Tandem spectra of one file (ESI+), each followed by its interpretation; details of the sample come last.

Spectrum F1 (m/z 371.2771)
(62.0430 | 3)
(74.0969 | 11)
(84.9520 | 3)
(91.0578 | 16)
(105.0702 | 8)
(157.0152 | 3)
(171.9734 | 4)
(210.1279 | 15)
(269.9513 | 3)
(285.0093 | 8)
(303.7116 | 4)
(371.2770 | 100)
Reads as siloxane background ion. This scan alone may not settle the call. Retention 5.8 min.

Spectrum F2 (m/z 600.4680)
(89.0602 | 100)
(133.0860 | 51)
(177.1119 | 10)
[M+NH4]+ of C30H62O10; probably Polidocanol, CCCCCCCCCCCCOCCOCCOCCOCCOCCOCCOCCOCCOCCO or a near isomer. Class: Organooxygen compounds. Retention 5.9 min.
Peak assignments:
- 177.1119 C8H17O4+
- 133.0860 C6H13O3+
- 89.0602 C4H9O2+
Candidates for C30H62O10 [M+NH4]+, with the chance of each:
- 0.85 Polidocanol, CCCCCCCCCCCCOCCOCCOCCOCCOCCOCCOCCOCCOCCO
- 0.15 none of these

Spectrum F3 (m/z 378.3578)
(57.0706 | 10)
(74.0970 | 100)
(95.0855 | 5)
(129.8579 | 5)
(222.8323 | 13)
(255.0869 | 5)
Tentative composition C21H48NO4+. Retention 5.8 min.
Peak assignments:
- 95.0855 C7H11+
- 74.0970 C4H12N+
- 57.0706 C4H9+

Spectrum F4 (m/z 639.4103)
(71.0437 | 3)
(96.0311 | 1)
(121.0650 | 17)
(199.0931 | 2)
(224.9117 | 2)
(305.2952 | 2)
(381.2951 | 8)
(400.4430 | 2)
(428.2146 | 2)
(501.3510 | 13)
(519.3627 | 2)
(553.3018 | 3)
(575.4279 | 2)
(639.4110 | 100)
Ion formula C33H60NaO10+; adduct and structure open. This ion alone may not settle the call. Retention 5.8 min.

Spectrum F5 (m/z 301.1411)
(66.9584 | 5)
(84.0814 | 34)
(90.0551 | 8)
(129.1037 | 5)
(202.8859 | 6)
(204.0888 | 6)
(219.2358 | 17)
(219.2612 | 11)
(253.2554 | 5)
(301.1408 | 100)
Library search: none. No confident formula. By mass alone: 90.0551 C3H8NO2+, 84.0814 C5H10N+. Retention 5.8 min.

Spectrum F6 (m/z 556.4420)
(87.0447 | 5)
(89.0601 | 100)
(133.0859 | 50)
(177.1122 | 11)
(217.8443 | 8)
[M+NH4]+ of C28H58O9; probably Octaethylene glycol monododecyl ether, CCCCCCCCCCCCOCCOCCOCCOCCOCCOCCOCCOCCO or a near isomer. Class: Organooxygen compounds. Retention 5.9 min.
Peak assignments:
- 177.1122 C8H17O4+
- 133.0859 C6H13O3+
- 89.0601 C4H9O2+
- 87.0447 C4H7O2+
Candidates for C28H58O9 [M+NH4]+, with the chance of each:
- 0.73 Octaethylene glycol monododecyl ether, CCCCCCCCCCCCOCCOCCOCCOCCOCCOCCOCCOCCO
- 0.27 none of these

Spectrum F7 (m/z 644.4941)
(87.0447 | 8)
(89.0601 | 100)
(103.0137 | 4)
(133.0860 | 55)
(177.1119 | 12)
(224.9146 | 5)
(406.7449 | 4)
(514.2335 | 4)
Ion C32H70NO11+, likely [M+NH4]+ of C32H66O11; structure open. Class: Organooxygen compounds. Retention 5.9 min.
Peak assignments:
- 177.1119 C8H17O4+
- 133.0860 C6H13O3+
- 89.0601 C4H9O2+
- 87.0447 C4H7O2+
Candidates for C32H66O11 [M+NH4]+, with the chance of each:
- 0.37 CCCCCCCCCCCCOCCOCCOCCOCCOCCOCCOCCOCCOCCOCCO
- 0.06 CC(C)CC(C)CC(CC(C)C)OCCOCCOCCOCCOCCOCCOCCOCCOCCOCCO
- 0.04 CCCCCCCCCCC(C)OCCOCCOCCOCCOCCOCCOCCOCCOCCOCCO (in silico)
- 0.53 none of these

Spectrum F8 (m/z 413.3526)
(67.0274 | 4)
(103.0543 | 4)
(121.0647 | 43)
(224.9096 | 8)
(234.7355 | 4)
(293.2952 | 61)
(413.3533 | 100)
Ion C27H45N2O+, likely [M+H]+ of C27H44N2O; structure open. Retention 5.9 min.
Peak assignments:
- 413.3533 C27H45N2O+ precursor
- 293.2952 C19H37N2+
- 121.0647 C8H9O+
- 103.0543 C8H7+

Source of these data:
Organism or sample type: Escherichia coli
Mass spectrometer: Q Exactive HF
Preparation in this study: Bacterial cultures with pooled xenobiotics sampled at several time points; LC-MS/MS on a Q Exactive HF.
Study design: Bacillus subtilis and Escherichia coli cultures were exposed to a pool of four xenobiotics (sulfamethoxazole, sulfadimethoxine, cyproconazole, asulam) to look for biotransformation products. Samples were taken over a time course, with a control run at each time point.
Treatment: control (no xenobiotics)
Method: Q Exactive HF
Time: time point 9
Data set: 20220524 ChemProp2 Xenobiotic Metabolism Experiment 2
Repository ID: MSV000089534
